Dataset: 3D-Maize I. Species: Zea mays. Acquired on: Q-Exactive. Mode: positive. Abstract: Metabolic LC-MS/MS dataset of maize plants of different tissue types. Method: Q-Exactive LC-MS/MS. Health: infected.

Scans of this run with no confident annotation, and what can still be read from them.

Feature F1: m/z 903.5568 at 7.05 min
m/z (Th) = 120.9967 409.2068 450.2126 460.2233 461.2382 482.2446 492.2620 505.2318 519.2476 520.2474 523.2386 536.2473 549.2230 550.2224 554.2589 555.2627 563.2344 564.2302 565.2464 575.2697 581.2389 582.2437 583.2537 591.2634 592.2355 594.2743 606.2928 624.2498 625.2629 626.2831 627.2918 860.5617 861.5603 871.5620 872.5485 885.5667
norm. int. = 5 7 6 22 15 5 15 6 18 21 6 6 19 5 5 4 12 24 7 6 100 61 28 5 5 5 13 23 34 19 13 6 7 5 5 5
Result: Best ion formula, uncertain: C55H73N4O7+. The selected precursor is its M+2 isotope peak.

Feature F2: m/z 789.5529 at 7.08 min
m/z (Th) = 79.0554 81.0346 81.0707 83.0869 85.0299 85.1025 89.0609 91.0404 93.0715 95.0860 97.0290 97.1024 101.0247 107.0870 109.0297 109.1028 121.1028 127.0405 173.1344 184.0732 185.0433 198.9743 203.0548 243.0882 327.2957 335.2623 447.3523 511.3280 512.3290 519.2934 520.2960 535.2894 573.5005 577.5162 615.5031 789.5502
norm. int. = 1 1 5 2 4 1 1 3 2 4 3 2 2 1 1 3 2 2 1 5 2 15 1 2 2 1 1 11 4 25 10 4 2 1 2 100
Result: Low-mass fragments fit 97.0290 C5H5O2+, 95.0860 C7H11+, 81.0707 C6H9+. No formula scored well. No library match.

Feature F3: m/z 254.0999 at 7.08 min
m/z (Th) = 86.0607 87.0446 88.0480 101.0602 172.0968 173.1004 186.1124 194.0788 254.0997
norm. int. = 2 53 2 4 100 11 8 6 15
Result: [M+Na]+ of C10H17NO5; best candidate, uncertain: 2-[acetyl(2-acetyloxyethyl)amino]ethyl acetate, CC(=O)OCCN(CCOC(C)=O)C(C)=O. Class: Carboxylic acids and derivatives.
Possible structures for C10H17NO5 [M+Na]+ (probability): 2-[acetyl(2-acetyloxyethyl)amino]ethyl acetate, CC(=O)OCCN(CCOC(C)=O)C(C)=O 0.65; something else 0.35
Fragment ions: 87.0446: C4H7O2+; 101.0602: C5H9O2+; 172.0968: C8H14NO3+ loss of C2H3NaO2; 186.1124: C9H16NO3+ loss of CHNaO2; 194.0788: C8H13NNaO3+ loss of C2H4O2; 254.0997: C10H17NNaO5+ (precursor)

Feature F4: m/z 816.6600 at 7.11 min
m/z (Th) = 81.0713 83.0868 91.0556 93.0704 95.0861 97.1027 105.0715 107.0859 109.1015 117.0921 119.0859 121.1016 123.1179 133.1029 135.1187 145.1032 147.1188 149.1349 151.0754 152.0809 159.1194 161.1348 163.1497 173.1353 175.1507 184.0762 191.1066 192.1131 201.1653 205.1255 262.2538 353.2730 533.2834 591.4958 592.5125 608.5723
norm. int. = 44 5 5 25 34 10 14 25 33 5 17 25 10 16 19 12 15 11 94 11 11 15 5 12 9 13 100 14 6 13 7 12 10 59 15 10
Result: Low-mass fragments fit 123.1179 C9H15+, 121.1016 C9H13+, 119.0859 C9H11+, 109.1015 C8H13+, 107.0859 C8H11+, 95.0861 C7H11+, 93.0704 C7H9+. No formula scored well. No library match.

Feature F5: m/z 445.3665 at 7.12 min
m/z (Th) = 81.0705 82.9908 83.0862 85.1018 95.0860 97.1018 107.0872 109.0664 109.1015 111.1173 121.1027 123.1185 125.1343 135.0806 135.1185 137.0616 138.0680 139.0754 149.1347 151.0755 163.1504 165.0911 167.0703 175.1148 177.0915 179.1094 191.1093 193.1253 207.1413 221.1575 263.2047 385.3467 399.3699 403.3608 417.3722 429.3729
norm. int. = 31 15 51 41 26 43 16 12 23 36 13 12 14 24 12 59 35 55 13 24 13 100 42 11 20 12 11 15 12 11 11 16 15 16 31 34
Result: Composition C29H49O3+; not identified further. This scan alone may not settle the call.
Fragment ions: 81.0705: C6H9+; 83.0862: C6H11+; 85.1018: C6H13+; 95.0860: C7H11+; 97.1018: C7H13+; 109.1015: C8H13+; 111.1173: C8H15+; 135.0806: C9H11O+; 138.0680: C8H10O2+•; 139.0754: C8H11O2+; 151.0755: C9H11O2+; 165.0911: C10H13O2+; 167.0703: C9H11O3+; 177.0915: C11H13O2+; 385.3467: C27H45O+ loss of C2H4O2; 417.3722: C28H49O2+ loss of CO

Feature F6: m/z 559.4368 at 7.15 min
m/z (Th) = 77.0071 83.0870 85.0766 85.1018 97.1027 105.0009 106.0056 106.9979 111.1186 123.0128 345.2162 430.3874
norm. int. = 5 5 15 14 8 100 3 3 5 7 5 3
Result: Low-mass fragments fit 85.1018 C6H13+, 85.0766 C4H9N2+. No formula scored well. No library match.

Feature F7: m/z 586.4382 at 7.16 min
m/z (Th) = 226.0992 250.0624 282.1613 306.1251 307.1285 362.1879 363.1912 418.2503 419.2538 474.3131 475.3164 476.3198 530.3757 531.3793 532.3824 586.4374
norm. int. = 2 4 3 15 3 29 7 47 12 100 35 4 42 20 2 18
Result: C36H61NO3P+; most likely C36H60NO3P as [M+H]+. No structure assigned. Class: Benzene and substituted derivatives.
Possible structures for C36H60NO3P [M+H]+ (probability): CCCCN(CCCC)P(=O)(Oc1ccc(C(C)(C)C)cc1C(C)(C)C)Oc1ccc(C(C)(C)C)cc1C(C)(C)C (in silico) 0.11; CC(C)(C)c1cc(C(C)(C)C)c(OP(N)(=O)Oc2c(C(C)(C)C)cc(C(C)(C)C)cc2C(C)(C)C)c(C(C)(C)C)c1 (in silico) 0.03; something else 0.86
Fragment ions: 250.0624: C12H13NO3P+; 306.1251: C16H21NO3P+; 362.1879: C20H29NO3P+; 418.2503: C24H37NO3P+; 474.3131: C28H45NO3P+; 530.3757: C32H53NO3P+ loss of C4H8; 586.4374: C36H61NO3P+ (precursor)

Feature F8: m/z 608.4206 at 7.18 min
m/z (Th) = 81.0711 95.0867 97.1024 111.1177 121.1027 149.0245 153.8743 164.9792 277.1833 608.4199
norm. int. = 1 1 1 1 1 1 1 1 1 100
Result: Best ion formula, uncertain: C36H60NNaO3P+. This ion alone may not settle the call.

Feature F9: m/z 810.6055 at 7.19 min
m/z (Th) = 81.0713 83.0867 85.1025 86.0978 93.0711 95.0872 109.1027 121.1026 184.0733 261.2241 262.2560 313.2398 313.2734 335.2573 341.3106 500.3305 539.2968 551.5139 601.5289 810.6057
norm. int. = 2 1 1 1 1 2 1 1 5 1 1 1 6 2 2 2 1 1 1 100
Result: Composition C46H85NO8P+; not identified further. This scan alone may not settle the call.

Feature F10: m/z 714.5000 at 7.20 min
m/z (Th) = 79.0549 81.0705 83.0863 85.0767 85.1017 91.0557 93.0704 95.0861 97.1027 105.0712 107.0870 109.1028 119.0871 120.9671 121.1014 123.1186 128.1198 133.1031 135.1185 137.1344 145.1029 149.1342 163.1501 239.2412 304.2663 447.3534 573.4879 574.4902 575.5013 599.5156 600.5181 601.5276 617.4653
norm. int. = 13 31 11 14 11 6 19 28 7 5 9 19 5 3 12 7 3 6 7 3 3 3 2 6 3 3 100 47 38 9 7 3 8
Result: Low-mass fragments fit 121.1014 C9H13+, 95.0861 C7H11+, 93.0704 C7H9+, 85.1017 C6H13+, 85.0767 C4H9N2+, 83.0863 C6H11+, 81.0705 C6H9+, 79.0549 C6H7+. No formula scored well. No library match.

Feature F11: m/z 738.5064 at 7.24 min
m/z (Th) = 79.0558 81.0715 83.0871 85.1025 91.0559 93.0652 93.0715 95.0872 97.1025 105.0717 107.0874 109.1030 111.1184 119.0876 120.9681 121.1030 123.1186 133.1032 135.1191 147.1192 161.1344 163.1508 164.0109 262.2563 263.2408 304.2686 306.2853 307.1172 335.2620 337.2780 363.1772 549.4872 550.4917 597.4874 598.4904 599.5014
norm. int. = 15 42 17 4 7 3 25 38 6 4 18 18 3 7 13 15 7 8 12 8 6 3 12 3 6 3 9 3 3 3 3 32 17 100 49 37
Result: Composition C39H74NNaO8P+; not identified further. This ion alone may not settle the call.

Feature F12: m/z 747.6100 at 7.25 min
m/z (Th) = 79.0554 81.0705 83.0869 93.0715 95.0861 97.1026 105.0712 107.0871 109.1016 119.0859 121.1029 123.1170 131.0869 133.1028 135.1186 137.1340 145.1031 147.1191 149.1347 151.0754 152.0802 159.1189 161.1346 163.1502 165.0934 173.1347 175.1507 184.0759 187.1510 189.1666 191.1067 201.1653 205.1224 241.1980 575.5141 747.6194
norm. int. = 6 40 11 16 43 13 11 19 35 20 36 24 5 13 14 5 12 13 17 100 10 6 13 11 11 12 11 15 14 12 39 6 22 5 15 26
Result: Low-mass fragments fit 123.1170 C9H15+, 119.0859 C9H11+, 109.1016 C8H13+, 95.0861 C7H11+, 81.0705 C6H9+. No formula scored well. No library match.

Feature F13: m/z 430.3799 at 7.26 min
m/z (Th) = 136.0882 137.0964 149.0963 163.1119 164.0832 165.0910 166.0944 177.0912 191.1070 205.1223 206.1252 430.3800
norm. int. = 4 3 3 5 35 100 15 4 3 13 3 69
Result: No formula scored well. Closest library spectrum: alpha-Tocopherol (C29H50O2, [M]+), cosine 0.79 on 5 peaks; too weak to name it.

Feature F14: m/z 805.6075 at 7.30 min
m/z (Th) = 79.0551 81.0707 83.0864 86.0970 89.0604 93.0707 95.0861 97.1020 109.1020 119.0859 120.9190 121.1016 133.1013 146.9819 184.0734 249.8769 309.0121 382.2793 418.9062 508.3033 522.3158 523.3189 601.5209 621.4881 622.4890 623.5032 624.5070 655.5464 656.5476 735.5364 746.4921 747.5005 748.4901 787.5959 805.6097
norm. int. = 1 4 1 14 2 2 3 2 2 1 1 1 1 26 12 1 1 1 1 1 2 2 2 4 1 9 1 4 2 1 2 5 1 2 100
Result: Low-mass fragments fit 109.1020 C8H13+, 97.1020 C7H13+, 95.0861 C7H11+, 93.0707 C7H9+, 89.0604 C4H9O2+, 86.0970 C5H12N+, 81.0707 C6H9+. No formula scored well. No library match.

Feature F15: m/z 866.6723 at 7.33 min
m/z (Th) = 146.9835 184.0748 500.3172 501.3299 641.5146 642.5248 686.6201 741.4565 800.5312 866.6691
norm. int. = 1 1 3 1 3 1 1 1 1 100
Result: Best ion formula, uncertain: C48H93NNaO10+. This scan alone may not settle the call.

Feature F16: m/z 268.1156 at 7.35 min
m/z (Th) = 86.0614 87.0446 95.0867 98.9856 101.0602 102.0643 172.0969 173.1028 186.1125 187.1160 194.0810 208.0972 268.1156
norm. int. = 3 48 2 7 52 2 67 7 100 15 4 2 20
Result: C11H19NNaO5+; most likely C11H19NO5 as [M+Na]+. No structure assigned. This ion alone may not settle the call.
Fragment ions: 87.0446: C4H7O2+; 101.0602: C5H9O2+; 172.0969: C8H14NO3+ loss of C3H5NaO2; 186.1125: C9H16NO3+ loss of C2H3NaO2; 194.0810: C10H12NO3+ loss of CH7NaO2; 268.1156: C11H19NNaO5+ (precursor)
